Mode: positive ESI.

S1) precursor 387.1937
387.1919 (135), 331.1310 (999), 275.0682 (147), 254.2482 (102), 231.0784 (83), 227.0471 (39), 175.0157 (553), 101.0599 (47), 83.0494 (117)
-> Ion C21H27N2O5+, likely [M+H]+ of C21H26N2O5; structure open. tR 9.4 min.

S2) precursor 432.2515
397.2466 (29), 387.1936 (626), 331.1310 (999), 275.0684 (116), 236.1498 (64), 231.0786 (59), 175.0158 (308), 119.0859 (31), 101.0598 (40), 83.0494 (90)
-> Mass differences fit C2H7N to 387.1936. Small ions: 83.0494 C5H7O+. Tentative formulas, best first: C21H39NO6P+, score 0.30. tR 9.4 min.

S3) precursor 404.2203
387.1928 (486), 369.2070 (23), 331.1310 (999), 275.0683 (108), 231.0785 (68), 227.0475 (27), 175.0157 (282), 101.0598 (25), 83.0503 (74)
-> Likely metal adduct ion. Estimated probability 0.57. tR 9.4 min.

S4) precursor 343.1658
297.1216 (145), 283.1690 (158), 282.2434 (244), 240.2325 (682), 143.0707 (225, C7H11O3+), 132.0445 (459, C8H6NO+), 115.0759 (160, C6H11O2+), 111.0442 (999, C6H7O2+), 107.0856 (152, C8H11+), 95.0858 (192, C7H11+)
-> Ion C19H23N2O4+, likely [M+H]+ of C19H22N2O4; structure open. Likely class: Benzene and substituted derivatives. This scan alone may not settle the call. Estimated probability 0.91. tR 9.5 min.
Structure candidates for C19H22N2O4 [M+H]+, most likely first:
  CCOC(=O)Nc1ccccc1Cc1ccccc1NC(=O)OCC, p=0.16
  CCOC(=O)Nc1ccc(Cc2ccc(NC(=O)OCC)cc2)cc1, p=0.08
  other, p=0.76

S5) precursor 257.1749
243.1595 (999, C13H23O4+ (loss of CH2)), 240.0972 (248), 225.1483 (196, C13H21O3+ (loss of CH4O)), 199.1120 (225), 189.1275 (198, C13H17O+ (loss of CH8O3)), 179.1434 (302, C12H19O+ (loss of C2H6O3)), 171.1170 (171, C13H15+ (loss of CH10O4)), 161.1327 (550, C12H17+ (loss of C2H8O4)), 95.0856 (225, C7H11+), 81.0701 (167, C6H9+)
-> A weak lead: FA 13:2;O2 methyl ester, C14H24O4, [M+H]+. Estimated probability 0.55. tR 9.5 min.

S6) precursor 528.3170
257.1903 (447, C18H25O+), 239.1797 (510, C18H23+), 215.1798 (999, C16H23+), 173.1327 (440, C13H17+), 159.1170 (441, C12H15+), 145.1014 (459, C11H13+), 133.1013 (443, C10H13+), 131.0857 (479, C10H11+), 119.0857 (423, C9H11+), 105.0700 (419, C8H9+)
-> Ion formula probably C27H46NO9+. Estimated probability 0.60. tR 9.5 min.

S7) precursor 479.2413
307.2275 (999, C19H31O3+), 215.1798 (245, C16H23+), 155.0107 (274, C3H8O5P+), 135.1171 (232, C10H15+), 121.1012 (216, C9H13+), 107.0857 (195, C8H11+), 95.0857 (182, C7H11+), 93.0701 (357, C7H9+), 81.0702 (255, C6H9+), 79.0546 (200, C6H7+)
-> Probably LPG 16:3, C22H39O9P, as [M+H]+. Estimated probability 0.87. tR 9.6 min.

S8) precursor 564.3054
564.3064 (212, C28H48NNaO7P+ precursor), 505.2344 (642, C25H39NaO7P+ (loss of C3H9N)), 381.2440 (284, C25H33O3+), 184.0737 (492), 146.9819 (999, C2H5NaO4P+), 105.0699 (210, C8H9+), 104.1072 (718, C5H14NO+), 95.0858 (230, C7H11+), 93.0701 (229, C7H9+), 86.0967 (530, C5H12N+)
-> A weak lead: LPC 20:5, C28H48NO7P, [M+Na]+. Estimated probability 0.69. tR 9.6 min.

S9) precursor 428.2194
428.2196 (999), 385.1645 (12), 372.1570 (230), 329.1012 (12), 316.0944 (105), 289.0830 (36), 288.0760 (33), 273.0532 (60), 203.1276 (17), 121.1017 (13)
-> Likely metal adduct ion. Estimated probability 0.66. tR 9.6 min.

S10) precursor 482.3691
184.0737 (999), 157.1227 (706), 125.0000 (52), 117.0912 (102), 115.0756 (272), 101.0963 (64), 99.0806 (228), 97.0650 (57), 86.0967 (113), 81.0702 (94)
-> Small ions: 157.1227 C9H17O2+, 117.0912 C6H13O2+, 115.0756 C6H11O2+, 101.0963 C6H13O+, 99.0806 C6H11O+, 97.0650 C6H9O+, 86.0967 C5H12N+, 81.0702 C6H9+. tR 9.6 min.

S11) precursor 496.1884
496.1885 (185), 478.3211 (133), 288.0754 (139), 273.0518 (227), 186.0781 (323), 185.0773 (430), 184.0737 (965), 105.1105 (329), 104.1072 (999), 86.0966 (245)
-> Small ions: 104.1072 C5H14NO+, 86.0966 C5H12N+. Often a marker: 104.1072 (choline); isomers are possible. tR 9.7 min.

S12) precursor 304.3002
304.3002 (999, C21H38N+ precursor), 212.2375 (249, C14H30N+ (loss of C7H8)), 91.0543 (410, C7H7+)
-> [M]+ of C21H38N: Benzododecinium, CCCCCCCCCCCC[N+](C)(C)Cc1ccccc1, or an isomer much like it. Likely class: Benzene and substituted derivatives. Estimated probability 0.97. tR 9.7 min.
Structure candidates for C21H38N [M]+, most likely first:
  Benzododecinium, CCCCCCCCCCCC[N+](C)(C)Cc1ccccc1, p=0.97
  other, p=0.03

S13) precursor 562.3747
562.3755 (760, C32H52NO7+ precursor), 178.1077 (56, C7H16NO4+), 147.1171 (58, C11H15+), 145.1010 (53, C11H13+), 132.1021 (232, C6H14NO2+), 119.0855 (60, C9H11+), 109.0648 (53, C7H9O+), 107.0858 (74, C8H11+), 104.1071 (999, C5H14NO+), 95.0855 (77, C7H11+)
-> Tentatively LDGCC 22:6, CCC=CCC=CCC=CCC=CCC=CCC=CCCC(=O)OCC(O)COC(OCC[N+](C)(C)C)C(=O)[O-] or a related isomer (C32H51NO7, [M+H]+). Estimated probability 0.61. tR 9.7 min.
Structure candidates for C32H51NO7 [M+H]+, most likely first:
  LDGCC 22:6, CCC=CCC=CCC=CCC=CCC=CCC=CCCC(=O)OCC(O)COC(OCC[N+](C)(C)C)C(=O)[O-], p=0.61
  CCC=CCC=CCC=CCC=CCC=CCC=CCCC(=O)OC(CO)COC(OCC[N+](C)(C)C)C(=O)[O-] (in silico), p=0.03
  other, p=0.36

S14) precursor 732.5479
291.2172 (41, C15H31O5+), 233.1752 (175, C12H25O4+), 184.0737 (145, C9H12O4+•), 175.1332 (376, C9H19O3+), 117.0912 (999, C6H13O2+), 115.0755 (195, C6H11O2+), 101.0962 (43, C6H13O+), 99.0805 (61, C6H11O+), 97.0650 (44, C6H9O+), 87.0444 (28)
-> [M+NH4]+ of C36H74O13, probably PPG (12), CC(O)COC(C)COC(C)COC(C)COC(C)COC(C)COC(C)COC(C)COC(C)COC(C)COC(C)COC(C)CO. Likely class: Organooxygen compounds. Estimated probability 0.89. tR 9.7 min.
Structure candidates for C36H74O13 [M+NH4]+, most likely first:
  PPG (12), CC(O)COC(C)COC(C)COC(C)COC(C)COC(C)COC(C)COC(C)COC(C)COC(C)COC(C)COC(C)CO, p=0.89
  other, p=0.11

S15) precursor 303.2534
285.2431 (999, C17H33O3+ (loss of H2O)), 285.1858 (249), 211.2059 (298, C14H27O+ (loss of C3H8O3)), 173.1328 (555), 149.0601 (256), 123.1170 (276, C9H15+), 109.1014 (526, C8H13+), 95.0857 (944, C7H11+), 85.1014 (433, C6H13+), 81.0702 (519, C6H9+)
-> A weak lead: MG 14:0, C17H34O4, [M+H]+. Estimated probability 0.62. tR 9.8 min.

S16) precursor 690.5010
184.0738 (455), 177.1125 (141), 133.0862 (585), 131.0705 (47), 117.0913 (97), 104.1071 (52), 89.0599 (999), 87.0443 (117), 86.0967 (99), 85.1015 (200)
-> Small ions: 133.0862 C6H13O3+, 117.0913 C6H13O2+, 104.1071 C5H14NO+, 89.0599 C4H9O2+, 87.0443 C4H7O2+, 86.0967 C5H12N+, 85.1015 C6H13+. Often a marker: 133.0862 (polyethylene glycol unit), 89.0599 (polyethylene glycol unit); isomers are possible. tR 9.8 min.

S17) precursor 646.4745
317.1235 (135, C14H21O8+), 305.2117 (999, C19H29O3+), 213.1641 (134, C16H21+), 173.0812 (268, C8H13O4+), 133.1014 (245, C10H13+), 105.0701 (181, C8H9+), 99.0443 (213, C5H7O2+), 93.0701 (170, C7H9+), 91.0544 (296, C7H7+), 79.0546 (146, C6H7+)
-> Ion C31H68NO12+, likely [M+NH4]+ of C31H64O12; structure open. This scan alone may not settle the call. Estimated probability 0.90. tR 9.8 min.
Structure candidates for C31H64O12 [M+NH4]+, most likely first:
  CCCCCCCCCOCCOCCOCCOCCOCCOCCOCCOCCOCCOCCOCCO, p=0.24
  other, p=0.76

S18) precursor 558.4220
541.3957 (83, C27H57O10+ (loss of NH3)), 415.2548 (51, C18H39O10+), 259.2275 (55, C15H31O3+), 215.2010 (78, C13H27O2+), 177.1124 (172, C8H17O4+), 133.0861 (590, C6H13O3+), 117.0911 (81, C6H13O2+), 89.0599 (999, C4H9O2+), 87.0442 (60, C4H7O2+), 85.1014 (196, C6H13+)
-> Tentatively CCCCCCCCCOCCOCCOCCOCCOCCOCCOCCOCCOCCO (C27H56O10, [M+NH4]+). Estimated probability 0.70. tR 9.9 min.
Structure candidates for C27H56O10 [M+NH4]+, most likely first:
  CCCCCCCCCOCCOCCOCCOCCOCCOCCOCCOCCOCCO, p=0.70
  other, p=0.30

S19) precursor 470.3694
453.3426 (171, C23H49O8+ (loss of NH3)), 327.2018 (107, C14H31O8+), 259.2272 (58), 215.2009 (86, C13H27O2+), 177.1124 (154, C8H17O4+), 133.0861 (561, C6H13O3+), 117.0912 (47, C6H13O2+), 89.0599 (999, C4H9O2+), 87.0443 (36), 85.1014 (192, C6H13+)
-> Tentatively CCCCCCCCCOCCOCCOCCOCCOCCOCCOCCO (C23H48O8, [M+NH4]+). Likely class: Organooxygen compounds. Estimated probability 0.62. tR 9.9 min.
Structure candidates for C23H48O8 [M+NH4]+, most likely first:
  CCCCCCCCCOCCOCCOCCOCCOCCOCCOCCO, p=0.62
  other, p=0.38

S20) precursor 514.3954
497.3683 (110, C25H53O9+ (loss of NH3)), 371.2278 (68, C16H35O9+), 259.2285 (67), 215.2010 (65, C13H27O2+), 177.1127 (162, C8H17O4+), 133.0861 (582, C6H13O3+), 117.0908 (72, C6H13O2+), 105.0701 (54, C8H9+), 89.0599 (999, C4H9O2+), 85.1014 (181, C6H13+)
-> Tentatively CCCCCCCCCOCCOCCOCCOCCOCCOCCOCCOCCO or a related isomer (C25H52O9, [M+NH4]+). Estimated probability 0.50. tR 9.9 min.
Structure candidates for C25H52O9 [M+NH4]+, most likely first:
  CCCCCCCCCOCCOCCOCCOCCOCCOCCOCCOCCO, p=0.27
  other, p=0.73

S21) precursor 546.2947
303.2534 (111, C17H35O4+), 285.2428 (999, C17H33O3+), 229.2166 (54, C14H29O2+), 211.2060 (224, C14H27O+), 123.1169 (55, C9H15+), 109.1014 (92, C8H13+), 97.1013 (50, C7H13+), 95.0857 (151, C7H11+), 85.1014 (71, C6H13+), 81.0701 (77, C6H9+)
-> A weak lead: SQMG 14:0, C23H44O11S, [M+NH4]+. Estimated probability 0.67. tR 9.9 min.

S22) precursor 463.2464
445.2340 (163), 309.2429 (999, C19H33O3+), 155.0107 (607, C3H8O5P+), 121.1013 (147, C9H13+), 109.1014 (227, C8H13+), 107.0857 (135, C8H11+), 98.9843 (221, H4O4P+), 95.0857 (359, C7H11+), 93.0702 (145, C7H9+), 81.0702 (349, C6H9+)
-> Ion formula probably C22H40O8P+. Estimated probability 0.56. tR 9.9 min.

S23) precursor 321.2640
289.1814 (203), 219.1386 (999), 191.1434 (396), 149.1331 (174, C11H17+), 121.1013 (188, C9H13+), 109.1012 (163, C8H13+), 107.0857 (180, C8H11+), 97.0285 (298, C5H5O2+), 95.0856 (186, C7H11+), 89.0600 (183)
-> Ion C17H37O5+, likely [M+H]+ of C17H36O5; structure open. Likely class: Organooxygen compounds. This scan alone may not settle the call. Estimated probability 0.92. tR 9.9 min.
Structure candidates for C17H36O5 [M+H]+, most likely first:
  2-[2-[2-(2-nonoxyethoxy)ethoxy]ethoxy]ethanol, CCCCCCCCCOCCOCCOCCOCCO, p=0.44
  2-[2-[2-[2-(7-methyloctoxy)ethoxy]ethoxy]ethoxy]ethanol, CC(C)CCCCCCOCCOCCOCCOCCO, p=0.04
  2-[2-[2-[2-(2-methyloctoxy)ethoxy]ethoxy]ethoxy]ethanol, CCCCCCC(C)COCCOCCOCCOCCO, p=0.03
  2-[2-[2-[2-(3-methyloctoxy)ethoxy]ethoxy]ethoxy]ethanol, CCCCCC(C)CCOCCOCCOCCOCCO, p=0.03
  2-[2-[2-[2-(6-methyloctoxy)ethoxy]ethoxy]ethoxy]ethanol, CCC(C)CCCCCOCCOCCOCCOCCO, p=0.03
  other, p=0.43

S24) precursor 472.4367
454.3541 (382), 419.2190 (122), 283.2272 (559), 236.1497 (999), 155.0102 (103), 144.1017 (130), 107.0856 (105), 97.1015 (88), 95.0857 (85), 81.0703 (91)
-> Small ions: 144.1017 C7H14NO2+, 107.0856 C8H11+, 97.1015 C7H13+, 95.0857 C7H11+, 81.0703 C6H9+. tR 9.9 min.

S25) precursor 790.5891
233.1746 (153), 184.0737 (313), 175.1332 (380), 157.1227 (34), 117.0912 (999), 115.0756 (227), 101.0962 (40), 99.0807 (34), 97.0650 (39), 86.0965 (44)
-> Small ions: 117.0912 C6H13O2+, 115.0756 C6H11O2+. tR 10.0 min.

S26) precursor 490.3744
490.3744 (999, C26H52NO7+ precursor), 132.1021 (163, C6H14NO2+), 121.1012 (24), 109.1015 (23), 107.0858 (25), 104.1072 (886, C5H14NO+), 95.0858 (28), 93.0702 (29), 86.0968 (34), 81.0702 (31)
-> Tentatively LDGCC 16:0, CCCCCCCCCCCCCCCC(=O)OCC(O)COC(OCC[N+](C)(C)C)C(=O)[O-] or a related isomer (C26H51NO7, [M+H]+). Estimated probability 0.69. tR 10.0 min.
Structure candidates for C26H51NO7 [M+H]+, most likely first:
  LDGCC 16:0, CCCCCCCCCCCCCCCC(=O)OCC(O)COC(OCC[N+](C)(C)C)C(=O)[O-], p=0.69
  other, p=0.31

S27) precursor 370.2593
325.2015 (462, C18H29O5+ (loss of C2H7N)), 309.2794 (129), 293.1755 (259, C17H25O4+ (loss of C3H11NO)), 269.1388 (394, C14H21O5+), 237.1125 (999), 209.1174 (616, C12H17O3+), 109.1014 (70, C8H13+), 106.0863 (80), 95.0856 (68, C7H11+), 88.0759 (299)
-> Ion formula probably C20H36NO5+. Estimated probability 0.58. tR 10.0 min.

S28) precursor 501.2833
329.2691 (249, C19H37O4+), 311.2585 (58, C19H35O3+), 253.0474 (78, C8H14O7P+), 247.0581 (24), 197.0211 (44, C5H10O6P+), 173.0212 (48, C3H10O6P+), 155.0106 (125, C3H8O5P+), 117.0547 (999, C5H9O3+), 98.9843 (79, H4O4P+)
-> A weak lead: LPG 16:0;O, C22H45O10P, [M+H]+. Estimated probability 0.63. tR 10.1 min.

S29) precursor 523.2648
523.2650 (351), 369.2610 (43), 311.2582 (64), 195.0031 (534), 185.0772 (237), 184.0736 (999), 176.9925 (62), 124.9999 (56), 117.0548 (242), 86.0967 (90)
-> Small ions: 117.0548 C5H9O3+, 86.0967 C5H12N+. tR 10.1 min.

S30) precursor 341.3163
296.2948 (254, C19H38NO+ (loss of CH3NO)), 296.2588 (999, C18H34NO2+ (loss of C2H7N)), 279.2321 (858), 261.2219 (267), 135.1169 (247, C10H15+), 127.1120 (353, C8H15O+), 121.1013 (185, C9H13+), 109.1014 (393, C8H13+), 95.0856 (259, C7H11+), 81.0701 (285, C6H9+)
-> Ion formula probably C20H41N2O2+. This spectrum alone may not be enough to confirm it. Estimated probability 0.57. tR 10.1 min.

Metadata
Source given for the study: Ocean Environmental Samples
Mass spectrometer: Q Exactive
Method: Q Exactive
Study: 220420 EcoHABMBARI0421 EnvMetabOrbi
Keywords: Ocean
